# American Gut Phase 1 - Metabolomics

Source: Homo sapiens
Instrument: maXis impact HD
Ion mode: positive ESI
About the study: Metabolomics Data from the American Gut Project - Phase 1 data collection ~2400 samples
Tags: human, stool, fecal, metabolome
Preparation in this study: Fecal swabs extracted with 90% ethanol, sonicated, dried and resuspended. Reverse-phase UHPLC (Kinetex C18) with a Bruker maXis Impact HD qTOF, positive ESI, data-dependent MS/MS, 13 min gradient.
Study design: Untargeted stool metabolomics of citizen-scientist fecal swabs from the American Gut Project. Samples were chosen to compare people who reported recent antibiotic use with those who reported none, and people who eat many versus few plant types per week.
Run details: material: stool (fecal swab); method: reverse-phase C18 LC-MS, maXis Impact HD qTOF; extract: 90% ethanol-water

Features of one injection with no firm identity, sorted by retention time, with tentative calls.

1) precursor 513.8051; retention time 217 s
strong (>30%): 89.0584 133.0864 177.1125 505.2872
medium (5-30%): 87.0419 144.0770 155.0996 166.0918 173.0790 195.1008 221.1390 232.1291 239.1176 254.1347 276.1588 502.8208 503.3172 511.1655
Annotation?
No annotation.

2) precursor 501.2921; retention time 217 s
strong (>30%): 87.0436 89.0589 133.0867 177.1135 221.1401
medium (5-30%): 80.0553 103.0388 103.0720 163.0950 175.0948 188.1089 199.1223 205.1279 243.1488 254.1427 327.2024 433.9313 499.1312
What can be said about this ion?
Tentative composition C22H45O12+. This scan alone may not settle the call.

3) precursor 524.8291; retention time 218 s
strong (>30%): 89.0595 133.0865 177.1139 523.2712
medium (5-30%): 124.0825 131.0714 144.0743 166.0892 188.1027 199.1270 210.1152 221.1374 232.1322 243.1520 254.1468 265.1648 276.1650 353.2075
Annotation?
By mass alone: 89.0595 C4H9O2+. Often a marker: 89.0595 (polyethylene glycol unit); isomers are possible.

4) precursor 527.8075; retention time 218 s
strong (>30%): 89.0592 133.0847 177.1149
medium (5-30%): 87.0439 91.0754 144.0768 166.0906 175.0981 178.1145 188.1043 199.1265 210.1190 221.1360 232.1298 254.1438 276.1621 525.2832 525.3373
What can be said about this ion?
By mass alone: 91.0754 C4H11O2+, 89.0592 C4H9O2+, 87.0439 C4H7O2+. Often a marker: 89.0592 (polyethylene glycol unit); isomers are possible.

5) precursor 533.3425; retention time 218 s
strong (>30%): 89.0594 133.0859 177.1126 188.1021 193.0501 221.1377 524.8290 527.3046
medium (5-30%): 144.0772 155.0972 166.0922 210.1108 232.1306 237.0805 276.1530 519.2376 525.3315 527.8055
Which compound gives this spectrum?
By mass alone: 89.0594 C4H9O2+. Often a marker: 89.0594 (polyethylene glycol unit); isomers are possible.

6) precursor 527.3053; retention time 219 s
strong (>30%): 89.0595 [C4H9O2+] 133.0863 177.1111
medium (5-30%): 87.0425 102.0678 132.0757 134.0900 144.0774 166.0907 175.0965 [C8H15O4+] 188.1041 210.1197 221.1412 232.1315 239.1442 265.1637 [C12H25O6+] 524.2698 525.2751
Which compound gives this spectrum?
Tentative composition C24H47O12+. This scan alone may not settle the call.

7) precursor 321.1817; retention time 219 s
strong (>30%): 126.0894 136.0766 150.0918 [C9H12NO+] 168.1018 [C9H14NO2+] 178.0867 [C10H12NO2+] 196.0962 [C10H14NO3+] 275.1782 293.1812 303.1715 [C17H23N2O3+] 304.1725 321.1818 [C17H25N2O4+ (precursor)]
medium (5-30%): 83.0870 108.0809 [C7H10N+] 127.0940 148.0739 166.0918 179.0906 294.1919
What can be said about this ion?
Ion C17H25N2O4+, likely [M+H]+ of C17H24N2O4; structure open. This scan alone may not settle the call.

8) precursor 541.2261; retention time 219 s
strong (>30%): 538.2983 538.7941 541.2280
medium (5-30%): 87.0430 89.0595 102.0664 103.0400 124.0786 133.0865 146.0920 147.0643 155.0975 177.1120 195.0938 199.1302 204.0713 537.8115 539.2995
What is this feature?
Tentative composition C24H38NaO12+. This ion alone may not settle the call.

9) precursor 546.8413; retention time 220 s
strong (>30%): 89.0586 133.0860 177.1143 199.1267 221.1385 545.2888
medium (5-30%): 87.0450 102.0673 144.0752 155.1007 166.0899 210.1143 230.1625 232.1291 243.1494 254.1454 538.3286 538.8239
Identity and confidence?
By mass alone: 89.0586 C4H9O2+. Often a marker: 89.0586 (polyethylene glycol unit); isomers are possible.

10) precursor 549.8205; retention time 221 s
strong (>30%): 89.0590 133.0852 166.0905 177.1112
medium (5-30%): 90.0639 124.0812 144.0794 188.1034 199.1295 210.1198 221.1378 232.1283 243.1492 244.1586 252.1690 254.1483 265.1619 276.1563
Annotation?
By mass alone: 89.0590 C4H9O2+. Often a marker: 89.0590 (polyethylene glycol unit); isomers are possible.

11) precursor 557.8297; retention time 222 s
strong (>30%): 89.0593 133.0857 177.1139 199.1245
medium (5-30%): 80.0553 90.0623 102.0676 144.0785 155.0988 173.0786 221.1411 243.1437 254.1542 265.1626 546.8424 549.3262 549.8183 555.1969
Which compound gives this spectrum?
By mass alone: 89.0593 C4H9O2+. Often a marker: 89.0593 (polyethylene glycol unit); isomers are possible.

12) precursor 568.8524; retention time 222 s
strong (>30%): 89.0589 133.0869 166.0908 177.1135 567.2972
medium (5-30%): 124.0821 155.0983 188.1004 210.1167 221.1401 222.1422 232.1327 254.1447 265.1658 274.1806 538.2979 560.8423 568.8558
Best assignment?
By mass alone: 89.0589 C4H9O2+. Often a marker: 89.0589 (polyethylene glycol unit); isomers are possible.

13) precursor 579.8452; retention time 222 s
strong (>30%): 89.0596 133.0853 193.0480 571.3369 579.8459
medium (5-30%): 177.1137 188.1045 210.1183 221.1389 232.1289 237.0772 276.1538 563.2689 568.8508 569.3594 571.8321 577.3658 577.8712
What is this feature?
By mass alone: 89.0596 C4H9O2+. Often a marker: 89.0596 (polyethylene glycol unit); isomers are possible.

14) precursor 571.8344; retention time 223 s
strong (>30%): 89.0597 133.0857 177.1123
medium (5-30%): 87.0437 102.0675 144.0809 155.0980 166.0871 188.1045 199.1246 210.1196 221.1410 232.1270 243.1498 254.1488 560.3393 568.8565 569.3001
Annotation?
By mass alone: 144.0809 C10H10N+, 89.0597 C4H9O2+, 87.0437 C4H7O2+. Often a marker: 89.0597 (polyethylene glycol unit); isomers are possible.

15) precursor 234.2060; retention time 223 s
strong (>30%): 186.1845 [C11H24NO+] 234.2073 [C12H28NO3+ (precursor)]
medium (5-30%): 108.0100 119.0889 122.0838
weak (<5%): 86.0600 [C4H8NO+] 88.0758 [C4H10NO+] 118.0835 148.0540 187.1924 194.9021 198.1852 [C12H24NO+] 203.9389 207.0525 216.1930 231.0219
Identity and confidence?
The ion is C12H28NO3+. This scan alone may not settle the call.
Structure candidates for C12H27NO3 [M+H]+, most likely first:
  N,N-bis(2-hydroxyethyl)octan-1-amine oxide, CCCCCCCC[N+]([O-])(CCO)CCO, p=0.20
  not listed, p=0.80

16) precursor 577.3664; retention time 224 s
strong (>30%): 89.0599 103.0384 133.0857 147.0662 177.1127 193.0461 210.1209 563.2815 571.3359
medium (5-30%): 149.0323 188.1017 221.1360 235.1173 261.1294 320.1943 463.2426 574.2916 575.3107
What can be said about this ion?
By mass alone: 103.0384 C4H7O3+, 89.0599 C4H9O2+. Often a marker: 89.0599 (polyethylene glycol unit); isomers are possible.

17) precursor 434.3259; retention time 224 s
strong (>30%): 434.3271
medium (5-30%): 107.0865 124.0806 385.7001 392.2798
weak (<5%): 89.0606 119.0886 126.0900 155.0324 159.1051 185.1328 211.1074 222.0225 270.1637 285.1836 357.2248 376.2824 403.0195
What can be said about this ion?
Tentative composition C26H44NO4+.

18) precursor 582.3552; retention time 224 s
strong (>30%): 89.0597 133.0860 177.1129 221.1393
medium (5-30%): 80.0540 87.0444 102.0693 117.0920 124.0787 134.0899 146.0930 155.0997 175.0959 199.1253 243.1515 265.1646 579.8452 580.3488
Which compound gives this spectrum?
By mass alone: 89.0597 C4H9O2+, 87.0444 C4H7O2+. Often a marker: 89.0597 (polyethylene glycol unit); isomers are possible.

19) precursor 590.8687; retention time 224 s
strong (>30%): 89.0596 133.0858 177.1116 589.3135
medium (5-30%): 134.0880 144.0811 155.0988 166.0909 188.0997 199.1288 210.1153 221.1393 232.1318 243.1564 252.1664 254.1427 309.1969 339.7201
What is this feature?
By mass alone: 144.0811 C10H10N+, 89.0596 C4H9O2+. Often a marker: 89.0596 (polyethylene glycol unit); isomers are possible.

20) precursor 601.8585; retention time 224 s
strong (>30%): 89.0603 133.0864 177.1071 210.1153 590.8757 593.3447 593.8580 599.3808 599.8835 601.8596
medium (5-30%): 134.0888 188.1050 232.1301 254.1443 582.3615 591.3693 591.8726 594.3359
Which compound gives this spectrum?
By mass alone: 89.0603 C4H9O2+. Often a marker: 89.0603 (polyethylene glycol unit); isomers are possible.

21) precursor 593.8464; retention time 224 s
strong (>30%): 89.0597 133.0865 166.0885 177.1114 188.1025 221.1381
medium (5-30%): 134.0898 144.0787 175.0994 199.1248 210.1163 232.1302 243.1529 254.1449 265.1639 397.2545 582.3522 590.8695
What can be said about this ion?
By mass alone: 89.0597 C4H9O2+. Often a marker: 89.0597 (polyethylene glycol unit); isomers are possible.

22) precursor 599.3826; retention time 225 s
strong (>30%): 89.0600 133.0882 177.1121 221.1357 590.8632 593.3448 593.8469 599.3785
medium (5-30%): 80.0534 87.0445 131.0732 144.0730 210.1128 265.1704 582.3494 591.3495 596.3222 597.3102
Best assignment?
By mass alone: 89.0600 C4H9O2+, 87.0445 C4H7O2+. Often a marker: 89.0600 (polyethylene glycol unit); isomers are possible.

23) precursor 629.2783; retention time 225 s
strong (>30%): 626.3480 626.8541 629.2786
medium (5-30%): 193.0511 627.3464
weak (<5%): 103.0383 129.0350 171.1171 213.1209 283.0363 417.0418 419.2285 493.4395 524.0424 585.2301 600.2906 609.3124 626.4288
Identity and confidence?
The ion is C28H46NaO14+. This ion alone may not settle the call. Some main peaks are unassigned, so the spectrum may be mixed.

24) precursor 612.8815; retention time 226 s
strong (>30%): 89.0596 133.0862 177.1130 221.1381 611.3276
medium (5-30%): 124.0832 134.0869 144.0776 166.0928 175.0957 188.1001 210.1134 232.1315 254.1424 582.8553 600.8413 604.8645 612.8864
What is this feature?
By mass alone: 89.0596 C4H9O2+. Often a marker: 89.0596 (polyethylene glycol unit); isomers are possible.

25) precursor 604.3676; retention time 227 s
strong (>30%): 89.0593 [C4H9O2+] 133.0854 155.1004 177.1141
medium (5-30%): 102.0650 131.0679 134.0885 178.1137 193.0510 [C13H7NO+•] 199.1288 221.1397 [C13H19NO2+•] 243.1532 265.1653 [C12H25O6+] 309.1907 [C14H29O7+] 593.8615 600.3405 601.3241 601.8666
What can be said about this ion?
Tentative composition C30H54NO11+. This scan alone may not settle the call.
